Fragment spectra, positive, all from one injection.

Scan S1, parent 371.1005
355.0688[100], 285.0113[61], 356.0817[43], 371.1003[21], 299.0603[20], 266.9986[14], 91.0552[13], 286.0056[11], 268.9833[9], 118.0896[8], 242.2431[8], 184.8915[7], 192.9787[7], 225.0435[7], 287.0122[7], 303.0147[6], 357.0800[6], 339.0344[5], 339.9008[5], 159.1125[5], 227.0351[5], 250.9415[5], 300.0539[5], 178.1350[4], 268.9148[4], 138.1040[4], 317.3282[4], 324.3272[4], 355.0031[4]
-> Reads as siloxane background ion. Estimated probability 0.95. Elutes at 7.7 min.

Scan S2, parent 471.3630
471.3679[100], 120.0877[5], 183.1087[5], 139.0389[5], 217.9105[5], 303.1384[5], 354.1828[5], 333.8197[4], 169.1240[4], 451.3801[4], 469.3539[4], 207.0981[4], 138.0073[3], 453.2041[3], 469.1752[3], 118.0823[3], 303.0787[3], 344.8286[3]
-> Best ion formula, uncertain: C25H52NaO6+. This ion alone may not settle the call. Elutes at 7.6 min.

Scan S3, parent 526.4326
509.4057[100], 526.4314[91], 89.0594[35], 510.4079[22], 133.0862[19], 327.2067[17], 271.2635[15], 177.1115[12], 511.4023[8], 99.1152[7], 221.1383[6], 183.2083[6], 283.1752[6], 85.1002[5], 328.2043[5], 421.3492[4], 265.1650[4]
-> Likely formula C27H56O8 ([M+NH4]+, ion C27H60NO8+). Likely class: Organooxygen compounds. Estimated probability 0.89. Elutes at 7.0 min.
Chance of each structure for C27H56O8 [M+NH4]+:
- CCCCCCCCCCCCCOCCOCCOCCOCCOCCOCCOCCO (23%)
- CC(C)CCCCCCCCCCOCCOCCOCCOCCOCCOCCOCCO (16%)
- none of these (61%)
Assigned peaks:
- 85.1002 = C6H13+
- 265.1650 = C12H25O6+
- 271.2635 = C17H35O2+
- 283.1752 = C12H27O7+
- 421.3492 = C23H49O6+ loss of C4H11NO2
- 509.4057 = C27H57O8+ loss of NH3
- 526.4314 = C27H60NO8+ (precursor)

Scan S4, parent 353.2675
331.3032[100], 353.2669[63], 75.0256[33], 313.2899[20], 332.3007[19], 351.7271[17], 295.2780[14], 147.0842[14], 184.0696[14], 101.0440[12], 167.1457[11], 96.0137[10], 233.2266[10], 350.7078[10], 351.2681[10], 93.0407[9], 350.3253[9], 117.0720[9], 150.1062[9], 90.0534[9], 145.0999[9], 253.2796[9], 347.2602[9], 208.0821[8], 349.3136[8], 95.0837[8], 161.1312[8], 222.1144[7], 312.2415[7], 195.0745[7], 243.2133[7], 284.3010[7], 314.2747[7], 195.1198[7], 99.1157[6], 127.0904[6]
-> Best ion formula, uncertain: C21H37O4+. The call may need more than this one scan. Some main peaks are unassigned, so the spectrum may be mixed. Elutes at 7.2 min.

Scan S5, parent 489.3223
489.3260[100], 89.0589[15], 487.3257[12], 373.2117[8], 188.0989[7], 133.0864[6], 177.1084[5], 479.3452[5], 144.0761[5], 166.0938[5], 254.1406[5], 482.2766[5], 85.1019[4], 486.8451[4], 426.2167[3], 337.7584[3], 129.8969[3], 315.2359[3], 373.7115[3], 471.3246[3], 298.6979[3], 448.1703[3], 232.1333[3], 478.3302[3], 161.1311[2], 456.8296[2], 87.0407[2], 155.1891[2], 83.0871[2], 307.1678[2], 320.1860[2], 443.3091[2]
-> Small ions: 144.0761 C5H10N3O2+, 133.0864 C6H13O3+, 89.0589 C4H9O2+, 85.1019 C6H13+. Often a marker: 133.0864 (polyethylene glycol unit), 89.0589 (polyethylene glycol unit); isomers are possible. Elutes at 7.4 min.

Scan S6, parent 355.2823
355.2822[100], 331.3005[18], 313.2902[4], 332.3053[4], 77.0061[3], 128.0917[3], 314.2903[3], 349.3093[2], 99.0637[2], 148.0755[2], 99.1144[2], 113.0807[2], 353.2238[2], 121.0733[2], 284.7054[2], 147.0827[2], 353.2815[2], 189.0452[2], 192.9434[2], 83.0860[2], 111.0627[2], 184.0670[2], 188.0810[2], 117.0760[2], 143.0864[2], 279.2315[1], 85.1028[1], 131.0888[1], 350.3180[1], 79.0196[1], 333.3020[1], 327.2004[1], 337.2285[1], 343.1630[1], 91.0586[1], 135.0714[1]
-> Best ion formula, uncertain: C21H39O4+. A better scan would help confirm this. Elutes at 7.1 min.

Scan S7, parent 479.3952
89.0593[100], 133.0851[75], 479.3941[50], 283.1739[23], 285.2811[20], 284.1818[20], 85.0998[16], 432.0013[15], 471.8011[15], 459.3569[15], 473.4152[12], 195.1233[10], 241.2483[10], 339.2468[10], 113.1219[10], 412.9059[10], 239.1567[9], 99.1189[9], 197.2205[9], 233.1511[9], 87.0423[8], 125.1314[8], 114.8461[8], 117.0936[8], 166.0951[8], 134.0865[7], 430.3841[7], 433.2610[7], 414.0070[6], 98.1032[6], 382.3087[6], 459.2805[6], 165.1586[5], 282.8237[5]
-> Likely formula C26H54O7 ([M+H]+, ion C26H55O7+). Estimated probability 0.81. Elutes at 7.3 min.
Chance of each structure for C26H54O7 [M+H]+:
- 3,6,9,12,15,18-Hexaoxadotriacontan-1-ol, CCCCCCCCCCCCCCOCCOCCOCCOCCOCCOCCO (38%)
- CCCCCCCCCCCCCCOCOCCCOCCOCCOCCOCCO (3%)
- CCCCCCCOCCOCCOCCOCCOCCOCCOCCCCCCC (3%)
- none of these (56%)
Assigned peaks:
- 125.1314 = C9H17+
- 195.1233 = C8H19O5+
- 283.1739 = C12H27O7+ loss of C14H28
- 479.3941 = C26H55O7+ (precursor)

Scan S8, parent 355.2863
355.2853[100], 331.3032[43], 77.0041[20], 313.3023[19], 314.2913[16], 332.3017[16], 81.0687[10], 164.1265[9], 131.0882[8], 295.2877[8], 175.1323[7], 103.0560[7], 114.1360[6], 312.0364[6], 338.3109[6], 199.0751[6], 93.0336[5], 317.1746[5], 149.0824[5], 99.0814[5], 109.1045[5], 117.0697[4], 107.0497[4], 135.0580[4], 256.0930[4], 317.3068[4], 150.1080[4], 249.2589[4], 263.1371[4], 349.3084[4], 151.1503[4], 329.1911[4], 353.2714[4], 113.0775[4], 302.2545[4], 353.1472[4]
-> Best ion formula, uncertain: C21H39O4+. A better scan would help confirm this. Elutes at 7.1 min.

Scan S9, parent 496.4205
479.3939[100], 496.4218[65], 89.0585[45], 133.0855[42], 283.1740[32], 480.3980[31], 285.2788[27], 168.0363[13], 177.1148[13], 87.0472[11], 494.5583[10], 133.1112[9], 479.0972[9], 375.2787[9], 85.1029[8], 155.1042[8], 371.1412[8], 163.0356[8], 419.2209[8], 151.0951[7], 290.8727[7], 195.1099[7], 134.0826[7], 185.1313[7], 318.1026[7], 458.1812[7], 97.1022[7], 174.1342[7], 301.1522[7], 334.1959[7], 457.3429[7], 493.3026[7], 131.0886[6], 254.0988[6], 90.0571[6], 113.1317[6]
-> Likely formula C26H54O7 ([M+NH4]+, ion C26H58NO7+). Likely class: Organooxygen compounds. Estimated probability 0.75. Elutes at 7.3 min.
Chance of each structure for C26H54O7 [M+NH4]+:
- 3,6,9,12,15,18-Hexaoxadotriacontan-1-ol, CCCCCCCCCCCCCCOCCOCCOCCOCCOCCOCCO (38%)
- none of these (62%)
Assigned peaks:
- 113.1317 = C8H17+
- 185.1313 = C14H17+
- 283.1740 = C12H27O7+
- 479.3939 = C26H55O7+ loss of NH3
- 496.4218 = C26H58NO7+ (precursor)

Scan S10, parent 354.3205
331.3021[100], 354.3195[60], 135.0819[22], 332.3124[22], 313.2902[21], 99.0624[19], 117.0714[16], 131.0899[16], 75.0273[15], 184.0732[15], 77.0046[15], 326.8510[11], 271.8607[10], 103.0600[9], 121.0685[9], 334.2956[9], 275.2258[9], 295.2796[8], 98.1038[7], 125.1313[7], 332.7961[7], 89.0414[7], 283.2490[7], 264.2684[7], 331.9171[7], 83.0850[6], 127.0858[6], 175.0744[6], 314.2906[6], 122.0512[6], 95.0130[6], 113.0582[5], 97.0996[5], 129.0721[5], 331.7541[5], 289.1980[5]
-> Small ions: 125.1313 C9H17+, 95.0130 C5H3O2+, 83.0850 C6H11+. Elutes at 7.6 min.

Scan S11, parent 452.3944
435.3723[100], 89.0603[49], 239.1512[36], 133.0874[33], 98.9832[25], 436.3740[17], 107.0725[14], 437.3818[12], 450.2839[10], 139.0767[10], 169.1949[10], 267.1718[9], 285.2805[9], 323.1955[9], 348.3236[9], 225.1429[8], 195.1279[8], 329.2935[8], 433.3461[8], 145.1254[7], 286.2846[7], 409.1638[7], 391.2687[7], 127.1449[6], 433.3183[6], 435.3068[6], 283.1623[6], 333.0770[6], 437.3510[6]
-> Best ion formula, uncertain: C24H54NO6+. Elutes at 7.4 min.

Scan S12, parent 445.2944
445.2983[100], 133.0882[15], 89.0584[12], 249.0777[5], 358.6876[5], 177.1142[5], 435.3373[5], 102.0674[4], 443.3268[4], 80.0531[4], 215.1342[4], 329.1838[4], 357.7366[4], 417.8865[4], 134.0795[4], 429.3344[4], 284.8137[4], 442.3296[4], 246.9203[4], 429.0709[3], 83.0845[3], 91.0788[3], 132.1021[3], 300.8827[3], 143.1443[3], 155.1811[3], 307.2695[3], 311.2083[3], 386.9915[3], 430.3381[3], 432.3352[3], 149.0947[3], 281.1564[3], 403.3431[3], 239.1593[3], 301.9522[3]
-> Small ions: 132.1021 C6H14NO2+, 83.0845 C6H11+. Elutes at 7.5 min.

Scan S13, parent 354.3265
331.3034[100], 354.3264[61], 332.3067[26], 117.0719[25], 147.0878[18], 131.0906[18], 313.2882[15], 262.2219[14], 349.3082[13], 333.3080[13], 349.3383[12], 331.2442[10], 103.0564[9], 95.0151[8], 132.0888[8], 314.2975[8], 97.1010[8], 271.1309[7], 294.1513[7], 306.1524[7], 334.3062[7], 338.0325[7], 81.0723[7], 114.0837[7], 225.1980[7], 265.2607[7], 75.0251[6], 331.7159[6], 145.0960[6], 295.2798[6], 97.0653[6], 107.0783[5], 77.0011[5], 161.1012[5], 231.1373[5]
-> Small ions: 145.0960 C6H13N2O2+, 97.1010 C7H13+, 97.0653 C6H9O+. Elutes at 7.6 min.

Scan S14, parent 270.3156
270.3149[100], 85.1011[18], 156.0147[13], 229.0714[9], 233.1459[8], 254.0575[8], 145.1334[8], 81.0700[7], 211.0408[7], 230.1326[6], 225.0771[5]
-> Ion formula C18H40N+; adduct and structure open. Elutes at 7.2 min.

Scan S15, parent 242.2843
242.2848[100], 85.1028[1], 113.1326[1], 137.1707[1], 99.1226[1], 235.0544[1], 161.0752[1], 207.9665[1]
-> Ion formula C16H36N+; adduct and structure open. Elutes at 7.0 min.

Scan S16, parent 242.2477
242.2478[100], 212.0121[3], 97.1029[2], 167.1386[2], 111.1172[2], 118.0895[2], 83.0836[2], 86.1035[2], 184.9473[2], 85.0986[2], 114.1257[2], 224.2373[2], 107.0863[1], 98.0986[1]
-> Likely formula C15H31NO ([M+H]+, ion C15H32NO+). Elutes at 7.6 min.

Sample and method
Organism: Homo sapiens
Instrument: maXis impact HD
Material: stool (fecal swab)
Extract: 90% ethanol-water
Method: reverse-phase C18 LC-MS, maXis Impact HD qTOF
Dataset: American Gut Phase 1 - Metabolomics
